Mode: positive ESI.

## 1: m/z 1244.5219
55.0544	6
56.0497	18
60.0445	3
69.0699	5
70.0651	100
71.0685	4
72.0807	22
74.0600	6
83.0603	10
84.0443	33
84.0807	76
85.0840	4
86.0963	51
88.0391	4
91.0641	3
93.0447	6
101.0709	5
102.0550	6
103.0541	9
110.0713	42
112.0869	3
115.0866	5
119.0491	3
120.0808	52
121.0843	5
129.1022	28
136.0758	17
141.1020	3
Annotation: Small ions: 115.0866 C5H11N2O+, 110.0713 C5H8N3+, 103.0541 C8H7+, 102.0550 C4H8NO2+, 101.0709 C4H9N2O+, 93.0447 C5H5N2+, 86.0963 C5H12N+, 84.0807 C5H10N+, 84.0443 C4H6NO+, 83.0603 C4H7N2+, 74.0600 C3H8NO+, 72.0807 C4H10N+, 70.0651 C4H8N+, 69.0699 C5H9+, 56.0497 C3H6N+, 55.0544 C4H7+. Eluted at 4.8 min.

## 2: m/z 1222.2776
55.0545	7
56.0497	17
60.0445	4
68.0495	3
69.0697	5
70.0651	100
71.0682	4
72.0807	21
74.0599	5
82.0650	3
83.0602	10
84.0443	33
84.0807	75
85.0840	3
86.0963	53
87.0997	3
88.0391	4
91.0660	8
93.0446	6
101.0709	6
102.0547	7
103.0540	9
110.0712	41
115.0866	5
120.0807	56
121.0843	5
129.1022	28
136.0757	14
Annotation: Small ions: 110.0712 C5H8N3+, 103.0540 C8H7+, 102.0547 C4H8NO2+, 101.0709 C4H9N2O+, 93.0446 C5H5N2+, 86.0963 C5H12N+, 84.0807 C5H10N+, 84.0443 C4H6NO+, 83.0602 C4H7N2+, 72.0807 C4H10N+, 70.0651 C4H8N+, 69.0697 C5H9+, 56.0497 C3H6N+, 55.0545 C4H7+. Eluted at 4.9 min.

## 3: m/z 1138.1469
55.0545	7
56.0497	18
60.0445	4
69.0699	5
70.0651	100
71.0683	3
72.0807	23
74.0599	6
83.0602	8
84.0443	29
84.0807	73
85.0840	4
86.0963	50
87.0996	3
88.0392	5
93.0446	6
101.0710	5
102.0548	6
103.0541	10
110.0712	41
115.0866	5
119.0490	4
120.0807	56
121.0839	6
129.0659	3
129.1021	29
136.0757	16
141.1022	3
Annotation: Small ions: 110.0712 C5H8N3+, 103.0541 C8H7+, 102.0548 C4H8NO2+, 101.0710 C4H9N2O+, 93.0446 C5H5N2+, 88.0392 C3H6NO2+, 86.0963 C5H12N+, 84.0807 C5H10N+, 84.0443 C4H6NO+, 83.0602 C4H7N2+, 74.0599 C3H8NO+, 72.0807 C4H10N+, 70.0651 C4H8N+, 69.0699 C5H9+, 56.0497 C3H6N+, 55.0545 C4H7+. Eluted at 4.9 min.

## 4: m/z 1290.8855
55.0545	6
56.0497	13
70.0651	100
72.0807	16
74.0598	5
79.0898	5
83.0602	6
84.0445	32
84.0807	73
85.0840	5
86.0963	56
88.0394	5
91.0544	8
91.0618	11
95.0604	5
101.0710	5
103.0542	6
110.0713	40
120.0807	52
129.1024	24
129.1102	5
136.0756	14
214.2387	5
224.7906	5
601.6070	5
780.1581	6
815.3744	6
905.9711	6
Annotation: Small ions: 110.0713 C5H8N3+, 103.0542 C8H7+, 101.0710 C4H9N2O+, 95.0604 C5H7N2+, 91.0544 C7H7+, 86.0963 C5H12N+, 84.0807 C5H10N+, 84.0445 C4H6NO+, 83.0602 C4H7N2+, 74.0598 C3H8NO+, 72.0807 C4H10N+, 70.0651 C4H8N+, 56.0497 C3H6N+, 55.0545 C4H7+. Eluted at 4.9 min.

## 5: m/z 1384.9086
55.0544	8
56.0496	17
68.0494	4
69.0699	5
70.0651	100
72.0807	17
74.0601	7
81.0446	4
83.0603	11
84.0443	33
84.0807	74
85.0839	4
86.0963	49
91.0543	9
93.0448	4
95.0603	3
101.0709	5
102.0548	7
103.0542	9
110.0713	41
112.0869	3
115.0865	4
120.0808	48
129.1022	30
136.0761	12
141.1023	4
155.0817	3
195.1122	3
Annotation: Small ions: 110.0713 C5H8N3+, 103.0542 C8H7+, 102.0548 C4H8NO2+, 101.0709 C4H9N2O+, 91.0543 C7H7+, 86.0963 C5H12N+, 84.0807 C5H10N+, 84.0443 C4H6NO+, 83.0603 C4H7N2+, 74.0601 C3H8NO+, 72.0807 C4H10N+, 70.0651 C4H8N+, 69.0699 C5H9+, 56.0496 C3H6N+, 55.0544 C4H7+. Eluted at 4.9 min.

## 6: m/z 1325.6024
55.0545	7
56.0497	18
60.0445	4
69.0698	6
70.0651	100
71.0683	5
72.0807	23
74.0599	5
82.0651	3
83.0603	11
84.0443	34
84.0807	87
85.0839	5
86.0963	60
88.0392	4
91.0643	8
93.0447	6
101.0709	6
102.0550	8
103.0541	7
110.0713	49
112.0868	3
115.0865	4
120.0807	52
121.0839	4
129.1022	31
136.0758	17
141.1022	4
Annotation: Small ions: 110.0713 C5H8N3+, 103.0541 C8H7+, 102.0550 C4H8NO2+, 101.0709 C4H9N2O+, 93.0447 C5H5N2+, 86.0963 C5H12N+, 84.0807 C5H10N+, 84.0443 C4H6NO+, 83.0603 C4H7N2+, 72.0807 C4H10N+, 70.0651 C4H8N+, 69.0698 C5H9+, 56.0497 C3H6N+, 55.0545 C4H7+. Eluted at 4.9 min.

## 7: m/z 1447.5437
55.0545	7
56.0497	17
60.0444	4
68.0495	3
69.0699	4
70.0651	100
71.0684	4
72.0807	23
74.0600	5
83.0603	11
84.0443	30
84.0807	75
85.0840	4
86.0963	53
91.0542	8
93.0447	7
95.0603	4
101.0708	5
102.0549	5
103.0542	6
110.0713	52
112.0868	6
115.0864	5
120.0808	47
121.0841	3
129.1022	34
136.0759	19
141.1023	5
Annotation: Small ions: 112.0868 C5H10N3+, 110.0713 C5H8N3+, 103.0542 C8H7+, 102.0549 C4H8NO2+, 101.0708 C4H9N2O+, 93.0447 C5H5N2+, 91.0542 C7H7+, 86.0963 C5H12N+, 84.0807 C5H10N+, 84.0443 C4H6NO+, 83.0603 C4H7N2+, 72.0807 C4H10N+, 70.0651 C4H8N+, 56.0497 C3H6N+, 55.0545 C4H7+. Eluted at 5.0 min.

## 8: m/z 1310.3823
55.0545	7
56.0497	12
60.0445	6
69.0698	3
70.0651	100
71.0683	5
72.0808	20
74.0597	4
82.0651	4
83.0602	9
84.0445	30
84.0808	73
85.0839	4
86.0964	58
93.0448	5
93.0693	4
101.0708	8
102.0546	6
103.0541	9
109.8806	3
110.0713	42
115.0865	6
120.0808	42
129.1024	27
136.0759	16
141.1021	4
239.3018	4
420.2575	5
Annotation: Small ions: 115.0865 C5H11N2O+, 110.0713 C5H8N3+, 103.0541 C8H7+, 102.0546 C4H8NO2+, 101.0708 C4H9N2O+, 86.0964 C5H12N+, 84.0808 C5H10N+, 84.0445 C4H6NO+, 83.0602 C4H7N2+, 72.0808 C4H10N+, 70.0651 C4H8N+, 60.0445 C2H6NO+, 56.0497 C3H6N+, 55.0545 C4H7+. Eluted at 5.0 min.

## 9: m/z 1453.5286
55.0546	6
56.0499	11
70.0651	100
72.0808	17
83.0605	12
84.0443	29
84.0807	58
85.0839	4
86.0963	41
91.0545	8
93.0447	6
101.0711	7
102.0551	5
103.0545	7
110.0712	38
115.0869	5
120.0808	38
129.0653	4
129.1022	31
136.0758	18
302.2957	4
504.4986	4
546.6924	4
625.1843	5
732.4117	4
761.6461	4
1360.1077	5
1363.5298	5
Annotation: Small ions: 115.0869 C5H11N2O+, 110.0712 C5H8N3+, 103.0545 C8H7+, 102.0551 C4H8NO2+, 101.0711 C4H9N2O+, 93.0447 C5H5N2+, 91.0545 C7H7+, 86.0963 C5H12N+, 84.0807 C5H10N+, 84.0443 C4H6NO+, 83.0605 C4H7N2+, 72.0808 C4H10N+, 70.0651 C4H8N+, 56.0499 C3H6N+, 55.0546 C4H7+. Eluted at 5.0 min.

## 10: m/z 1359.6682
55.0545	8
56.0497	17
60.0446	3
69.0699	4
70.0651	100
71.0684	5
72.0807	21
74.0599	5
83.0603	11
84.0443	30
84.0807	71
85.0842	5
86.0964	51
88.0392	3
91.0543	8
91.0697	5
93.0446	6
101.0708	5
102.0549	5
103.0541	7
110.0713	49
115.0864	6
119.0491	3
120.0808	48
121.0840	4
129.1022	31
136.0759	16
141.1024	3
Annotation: Small ions: 115.0864 C5H11N2O+, 110.0713 C5H8N3+, 103.0541 C8H7+, 102.0549 C4H8NO2+, 101.0708 C4H9N2O+, 93.0446 C5H5N2+, 91.0543 C7H7+, 86.0964 C5H12N+, 84.0807 C5H10N+, 84.0443 C4H6NO+, 83.0603 C4H7N2+, 74.0599 C3H8NO+, 72.0807 C4H10N+, 70.0651 C4H8N+, 56.0497 C3H6N+, 55.0545 C4H7+. Eluted at 5.0 min.

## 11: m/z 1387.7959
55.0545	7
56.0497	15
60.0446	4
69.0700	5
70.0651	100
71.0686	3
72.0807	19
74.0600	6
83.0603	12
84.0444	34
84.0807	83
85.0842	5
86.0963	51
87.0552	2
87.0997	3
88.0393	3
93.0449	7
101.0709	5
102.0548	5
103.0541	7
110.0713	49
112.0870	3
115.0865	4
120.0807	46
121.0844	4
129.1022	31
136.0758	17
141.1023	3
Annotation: Small ions: 110.0713 C5H8N3+, 103.0541 C8H7+, 102.0548 C4H8NO2+, 93.0449 C5H5N2+, 86.0963 C5H12N+, 84.0807 C5H10N+, 84.0444 C4H6NO+, 83.0603 C4H7N2+, 74.0600 C3H8NO+, 72.0807 C4H10N+, 70.0651 C4H8N+, 56.0497 C3H6N+, 55.0545 C4H7+. Eluted at 5.0 min.

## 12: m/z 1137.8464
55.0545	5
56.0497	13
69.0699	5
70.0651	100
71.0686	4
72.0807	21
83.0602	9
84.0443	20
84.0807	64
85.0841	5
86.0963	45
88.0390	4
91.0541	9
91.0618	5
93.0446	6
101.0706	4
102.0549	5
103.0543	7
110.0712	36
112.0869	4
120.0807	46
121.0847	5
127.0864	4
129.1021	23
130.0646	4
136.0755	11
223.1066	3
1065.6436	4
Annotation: Small ions: 110.0712 C5H8N3+, 103.0543 C8H7+, 93.0446 C5H5N2+, 91.0541 C7H7+, 86.0963 C5H12N+, 84.0807 C5H10N+, 84.0443 C4H6NO+, 83.0602 C4H7N2+, 72.0807 C4H10N+, 70.0651 C4H8N+, 69.0699 C5H9+, 56.0497 C3H6N+. Eluted at 5.0 min.

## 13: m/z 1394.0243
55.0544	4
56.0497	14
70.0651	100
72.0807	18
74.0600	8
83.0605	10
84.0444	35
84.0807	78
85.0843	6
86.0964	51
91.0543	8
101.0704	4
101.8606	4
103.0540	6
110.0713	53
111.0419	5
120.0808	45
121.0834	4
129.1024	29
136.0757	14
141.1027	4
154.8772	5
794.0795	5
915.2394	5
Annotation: Small ions: 110.0713 C5H8N3+, 103.0540 C8H7+, 91.0543 C7H7+, 86.0964 C5H12N+, 84.0807 C5H10N+, 84.0444 C4H6NO+, 83.0605 C4H7N2+, 74.0600 C3H8NO+, 72.0807 C4H10N+, 70.0651 C4H8N+, 56.0497 C3H6N+. Eluted at 5.0 min.

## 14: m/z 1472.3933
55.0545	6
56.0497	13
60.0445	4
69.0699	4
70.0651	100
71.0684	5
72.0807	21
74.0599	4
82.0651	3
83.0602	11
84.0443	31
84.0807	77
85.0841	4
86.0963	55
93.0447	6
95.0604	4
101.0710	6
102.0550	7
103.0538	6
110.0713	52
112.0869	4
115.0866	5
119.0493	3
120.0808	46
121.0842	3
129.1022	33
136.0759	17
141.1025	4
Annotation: Small ions: 110.0713 C5H8N3+, 103.0538 C8H7+, 102.0550 C4H8NO2+, 101.0710 C4H9N2O+, 93.0447 C5H5N2+, 86.0963 C5H12N+, 84.0807 C5H10N+, 84.0443 C4H6NO+, 83.0602 C4H7N2+, 72.0807 C4H10N+, 70.0651 C4H8N+, 56.0497 C3H6N+, 55.0545 C4H7+. Eluted at 5.0 min.

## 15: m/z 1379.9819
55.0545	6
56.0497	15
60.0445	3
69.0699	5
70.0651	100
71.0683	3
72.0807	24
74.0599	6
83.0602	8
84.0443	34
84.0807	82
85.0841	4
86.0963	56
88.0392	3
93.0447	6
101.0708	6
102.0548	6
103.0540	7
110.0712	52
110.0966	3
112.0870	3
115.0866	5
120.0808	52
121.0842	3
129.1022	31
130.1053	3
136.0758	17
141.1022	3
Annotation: Small ions: 115.0866 C5H11N2O+, 110.0712 C5H8N3+, 103.0540 C8H7+, 102.0548 C4H8NO2+, 101.0708 C4H9N2O+, 93.0447 C5H5N2+, 86.0963 C5H12N+, 84.0807 C5H10N+, 84.0443 C4H6NO+, 83.0602 C4H7N2+, 74.0599 C3H8NO+, 72.0807 C4H10N+, 70.0651 C4H8N+, 69.0699 C5H9+, 56.0497 C3H6N+, 55.0545 C4H7+. Eluted at 5.0 min.

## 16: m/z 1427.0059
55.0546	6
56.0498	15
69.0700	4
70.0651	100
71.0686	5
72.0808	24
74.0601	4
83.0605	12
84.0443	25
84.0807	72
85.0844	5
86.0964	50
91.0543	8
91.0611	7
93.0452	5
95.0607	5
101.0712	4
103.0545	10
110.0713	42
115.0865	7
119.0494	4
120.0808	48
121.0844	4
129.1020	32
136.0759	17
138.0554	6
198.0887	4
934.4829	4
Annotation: Small ions: 115.0865 C5H11N2O+, 110.0713 C5H8N3+, 103.0545 C8H7+, 91.0543 C7H7+, 86.0964 C5H12N+, 84.0807 C5H10N+, 84.0443 C4H6NO+, 83.0605 C4H7N2+, 72.0808 C4H10N+, 70.0651 C4H8N+, 56.0498 C3H6N+, 55.0546 C4H7+. Eluted at 5.1 min.

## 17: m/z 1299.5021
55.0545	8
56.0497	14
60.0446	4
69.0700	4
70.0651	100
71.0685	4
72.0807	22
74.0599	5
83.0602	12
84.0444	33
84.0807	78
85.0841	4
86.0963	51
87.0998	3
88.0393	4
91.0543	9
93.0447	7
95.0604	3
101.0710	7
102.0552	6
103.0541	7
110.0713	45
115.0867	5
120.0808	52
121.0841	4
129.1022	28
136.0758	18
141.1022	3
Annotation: Small ions: 110.0713 C5H8N3+, 103.0541 C8H7+, 102.0552 C4H8NO2+, 101.0710 C4H9N2O+, 93.0447 C5H5N2+, 91.0543 C7H7+, 86.0963 C5H12N+, 84.0807 C5H10N+, 84.0444 C4H6NO+, 83.0602 C4H7N2+, 74.0599 C3H8NO+, 72.0807 C4H10N+, 70.0651 C4H8N+, 56.0497 C3H6N+, 55.0545 C4H7+. Eluted at 5.1 min.

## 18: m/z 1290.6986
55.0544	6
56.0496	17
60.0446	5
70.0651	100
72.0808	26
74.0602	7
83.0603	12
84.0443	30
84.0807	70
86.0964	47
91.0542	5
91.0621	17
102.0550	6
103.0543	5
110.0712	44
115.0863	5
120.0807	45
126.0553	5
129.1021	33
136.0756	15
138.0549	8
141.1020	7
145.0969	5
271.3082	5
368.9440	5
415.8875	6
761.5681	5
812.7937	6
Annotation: Small ions: 141.1020 C7H13N2O+, 138.0549 C7H8NO2+, 110.0712 C5H8N3+, 102.0550 C4H8NO2+, 86.0964 C5H12N+, 84.0807 C5H10N+, 84.0443 C4H6NO+, 83.0603 C4H7N2+, 74.0602 C3H8NO+, 72.0808 C4H10N+, 70.0651 C4H8N+, 60.0446 C2H6NO+, 56.0496 C3H6N+, 55.0544 C4H7+. Eluted at 5.1 min.

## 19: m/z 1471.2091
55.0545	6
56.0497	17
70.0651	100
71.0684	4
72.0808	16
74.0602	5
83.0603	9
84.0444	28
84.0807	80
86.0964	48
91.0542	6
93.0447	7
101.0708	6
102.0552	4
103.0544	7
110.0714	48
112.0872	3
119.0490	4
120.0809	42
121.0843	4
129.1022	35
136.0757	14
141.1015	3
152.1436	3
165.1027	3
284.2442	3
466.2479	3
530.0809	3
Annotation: Small ions: 110.0714 C5H8N3+, 103.0544 C8H7+, 101.0708 C4H9N2O+, 93.0447 C5H5N2+, 91.0542 C7H7+, 86.0964 C5H12N+, 84.0807 C5H10N+, 84.0444 C4H6NO+, 83.0603 C4H7N2+, 72.0808 C4H10N+, 70.0651 C4H8N+, 56.0497 C3H6N+, 55.0545 C4H7+. Eluted at 5.1 min.

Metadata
Source: Mus musculus
Mass spectrometer: Q Exactive
Extract: 70% methanol
Material: blood serum
Title: BAAT knockout mouse metabolome
